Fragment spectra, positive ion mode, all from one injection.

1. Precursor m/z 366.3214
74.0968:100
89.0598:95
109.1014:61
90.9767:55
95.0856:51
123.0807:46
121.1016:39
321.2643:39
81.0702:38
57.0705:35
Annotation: Neutral losses: C2H7N to 321.2643. Small ions: 123.0807 C8H11O+, 121.1016 C9H13+, 109.1014 C8H13+, 95.0856 C7H11+, 89.0598 C4H9O2+, 81.0702 C6H9+, 74.0968 C4H12N+, 57.0705 C4H9+. Commonly read as 89.0598 (polyethylene glycol unit), though other structures fit. tR 5.1 min.

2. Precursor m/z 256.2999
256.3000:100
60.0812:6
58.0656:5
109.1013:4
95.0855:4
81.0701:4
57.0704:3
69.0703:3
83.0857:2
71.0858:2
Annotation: Ion formula C17H38N+; adduct and structure open. tR 5.1 min.

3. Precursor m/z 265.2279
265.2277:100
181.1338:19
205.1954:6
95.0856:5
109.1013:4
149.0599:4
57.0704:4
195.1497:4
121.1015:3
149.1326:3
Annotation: Small ions: 149.1326 C11H17+, 121.1015 C9H13+, 109.1013 C8H13+, 95.0856 C7H11+, 57.0704 C4H9+. Ranked ion formulas (unconfirmed): C16H29N2O+ 0.47. tR 5.1 min.

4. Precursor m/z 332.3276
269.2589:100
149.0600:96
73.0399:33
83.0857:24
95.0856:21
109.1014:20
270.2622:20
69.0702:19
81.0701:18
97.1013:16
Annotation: Small ions: 109.1014 C8H13+, 97.1013 C7H13+, 95.0856 C7H11+, 83.0857 C6H11+, 81.0701 C6H9+, 73.0399 C2H5N2O+, 69.0702 C5H9+. tR 5.1 min.

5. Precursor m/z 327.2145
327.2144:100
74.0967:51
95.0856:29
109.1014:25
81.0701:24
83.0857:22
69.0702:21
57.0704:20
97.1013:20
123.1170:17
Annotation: Small ions: 123.1170 C9H15+, 109.1014 C8H13+, 97.1013 C7H13+, 95.0856 C7H11+, 83.0857 C6H11+, 81.0701 C6H9+, 74.0967 C4H12N+, 69.0702 C5H9+, 57.0704 C4H9+. tR 5.1 min.

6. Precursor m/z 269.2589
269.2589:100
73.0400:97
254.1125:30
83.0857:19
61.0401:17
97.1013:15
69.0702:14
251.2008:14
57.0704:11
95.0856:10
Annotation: C16H33N2O+; most likely C16H32N2O as [M+H]+. No structure assigned. tR 5.1 min.
Assigned peaks: 57.0704 C4H9+; 69.0702 C5H9+; 73.0400 C2H5N2O+ loss of C14H28; 83.0857 C6H11+ loss of C10H22N2O; 95.0856 C7H11+ loss of C9H22N2O; 97.1013 C7H13+ loss of C9H20N2O; 269.2589 C16H33N2O+ precursor

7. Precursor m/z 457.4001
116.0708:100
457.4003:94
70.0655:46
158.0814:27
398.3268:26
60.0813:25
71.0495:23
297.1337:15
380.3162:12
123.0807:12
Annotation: Neutral losses: C3H9N to 398.3268. Ranked ion formulas (unconfirmed): C26H53N2O4+ 0.55. The first would be C26H52N2O4 as [M+H]+. Under C26H53N2O4+: peaks explained: 398.3268 C23H44NO4+, 380.3162 C23H42NO3+, 158.0814 C7H12NO3+, 123.0807 C8H11O+, 116.0708 C5H10NO2+, 71.0495 C4H7O+, 70.0655 C4H8N+, 60.0813 C3H10N+. tR 5.1 min.

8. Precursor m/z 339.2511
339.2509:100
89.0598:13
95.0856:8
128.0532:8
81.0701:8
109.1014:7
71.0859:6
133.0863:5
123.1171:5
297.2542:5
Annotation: Likely 9,10-Dihydroxystearic acid, CCCCCCCCC(O)C(O)CCCCCCCC(=O)O or a close isomer (C18H36O4, [M+Na]+). Likely class: Fatty Acyls. This ion alone may not settle the call. tR 5.1 min.
Assigned peaks: 71.0859 C5H11+; 81.0701 C6H9+; 95.0856 C7H11+; 109.1014 C8H13+; 123.1171 C9H15+; 339.2509 C18H36NaO4+ precursor

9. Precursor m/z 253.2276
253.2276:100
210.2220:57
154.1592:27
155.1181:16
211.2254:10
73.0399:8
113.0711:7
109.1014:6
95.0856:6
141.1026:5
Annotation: Ion formula probably C15H29N2O+. tR 5.2 min.
Assigned peaks: 73.0399 C2H5N2O+ loss of C13H24; 95.0856 C7H11+ loss of C8H18N2O; 109.1014 C8H13+ loss of C7H16N2O; 113.0711 C5H9N2O+ loss of C10H20; 141.1026 C7H13N2O+ loss of C8H16; 154.1592 C10H20N+ loss of C5H9NO; 155.1181 C8H15N2O+ loss of C7H14; 210.2220 C14H28N+ loss of HNCO; 253.2276 C15H29N2O+ precursor

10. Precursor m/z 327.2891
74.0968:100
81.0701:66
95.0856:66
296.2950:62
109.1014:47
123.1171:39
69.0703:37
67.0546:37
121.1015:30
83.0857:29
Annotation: Ion formula C20H39O3+; adduct and structure open. tR 5.2 min.
Assigned peaks: 67.0546 C5H7+; 69.0703 C5H9+; 81.0701 C6H9+; 83.0857 C6H11+; 95.0856 C7H11+; 109.1014 C8H13+; 121.1015 C9H13+; 123.1171 C9H15+

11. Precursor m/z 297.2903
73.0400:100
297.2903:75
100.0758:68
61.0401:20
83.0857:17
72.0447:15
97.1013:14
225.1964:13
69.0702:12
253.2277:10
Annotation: [M+H]+ of C18H36N2O; a weak lead is [(Z)-heptadec-8-enyl]urea, CCCCCCCCC=CCCCCCCCNC(N)=O or something close to it. tR 5.2 min.
Ranked candidates for C18H36N2O [M+H]+: 0.53 [(Z)-heptadec-8-enyl]urea, CCCCCCCCC=CCCCCCCCNC(N)=O; 0.47 none of these
Assigned peaks: 69.0702 C5H9+; 72.0447 C3H6NO+; 73.0400 C2H5N2O+; 83.0857 C6H11+; 97.1013 C7H13+; 100.0758 C5H10NO+ loss of C13H27N; 225.1964 C13H25N2O+ loss of C5H12; 253.2277 C15H29N2O+ loss of C3H8; 297.2903 C18H37N2O+ precursor

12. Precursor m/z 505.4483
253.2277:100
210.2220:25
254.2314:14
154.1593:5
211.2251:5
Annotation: The ion at 253.2277 would be the monomer if this is a proton-bound dimer. Small ions: 154.1593 C10H20N+. Ranked ion formulas (unconfirmed): C30H57N4O2+ 0.16. tR 5.2 min.

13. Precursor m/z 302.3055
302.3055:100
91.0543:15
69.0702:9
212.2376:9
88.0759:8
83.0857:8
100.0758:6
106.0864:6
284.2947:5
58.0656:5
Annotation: Ion formula C18H40NO2+; adduct and structure open. tR 5.2 min.
Assigned peaks: 69.0702 C5H9+; 83.0857 C6H11+; 212.2376 C14H30N+ loss of C4H10O2; 284.2947 C18H38NO+ loss of H2O; 302.3055 C18H40NO2+ precursor

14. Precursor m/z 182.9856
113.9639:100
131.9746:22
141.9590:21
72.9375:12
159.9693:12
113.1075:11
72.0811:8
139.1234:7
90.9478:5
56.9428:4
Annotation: Reads as inorganic or metal-containing ion. tR 5.2 min.

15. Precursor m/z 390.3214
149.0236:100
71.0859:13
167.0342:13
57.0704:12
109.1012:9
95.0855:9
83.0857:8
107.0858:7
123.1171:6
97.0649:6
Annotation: Ion formula C21H44NO5+; adduct and structure open. This scan alone may not settle the call. tR 5.2 min.

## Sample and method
MS platform: Q Exactive
Sample: run type: blank
Dataset: U19 T1000 Serum Untargeted Metabolomics
Tags: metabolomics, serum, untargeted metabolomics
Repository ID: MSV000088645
